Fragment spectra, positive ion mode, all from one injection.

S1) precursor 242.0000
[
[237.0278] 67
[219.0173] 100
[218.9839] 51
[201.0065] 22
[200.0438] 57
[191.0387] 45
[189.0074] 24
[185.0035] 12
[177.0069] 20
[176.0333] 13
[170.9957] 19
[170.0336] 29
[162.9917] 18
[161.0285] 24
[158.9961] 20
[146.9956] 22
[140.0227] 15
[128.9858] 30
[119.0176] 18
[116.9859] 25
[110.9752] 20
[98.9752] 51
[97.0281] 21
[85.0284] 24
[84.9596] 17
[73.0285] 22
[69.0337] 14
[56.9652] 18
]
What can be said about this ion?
Reads as calcium adduct ion (CaC11H5N3Na+). Observed at 16 s.

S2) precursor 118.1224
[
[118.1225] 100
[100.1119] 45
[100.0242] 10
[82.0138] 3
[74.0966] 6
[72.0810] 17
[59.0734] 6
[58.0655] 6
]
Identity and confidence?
[M+H]+ of C6H15NO, probably N,N-Diethylethanolamine, CCN(CC)CCO. Likely class: Organonitrogen compounds. Observed at 17 s.
Peak assignments: 58.0655 C3H8N+; 72.0810 C4H10N+; 74.0966 C4H12N+; 100.1119 C6H14N+; 118.1225 C6H16NO+ (precursor)
Candidates for C6H15NO [M+H]+, with the chance of each: N,N-Diethylethanolamine, CCN(CC)CCO, p=0.87; something else, p=0.13

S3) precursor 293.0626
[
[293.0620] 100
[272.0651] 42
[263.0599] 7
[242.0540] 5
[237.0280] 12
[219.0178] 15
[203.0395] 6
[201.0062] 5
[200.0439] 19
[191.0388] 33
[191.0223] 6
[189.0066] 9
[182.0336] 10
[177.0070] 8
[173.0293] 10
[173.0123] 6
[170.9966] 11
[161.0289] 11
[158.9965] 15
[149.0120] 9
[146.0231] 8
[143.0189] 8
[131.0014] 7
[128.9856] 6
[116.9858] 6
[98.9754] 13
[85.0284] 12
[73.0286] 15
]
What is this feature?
Likely metal adduct ion. Observed at 17 s.

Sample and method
Instrument: Q Exactive
Preparation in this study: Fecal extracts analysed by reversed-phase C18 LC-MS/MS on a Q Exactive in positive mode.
Run type: medium control
Study: ONR Primary - Rat - fecal
MassIVE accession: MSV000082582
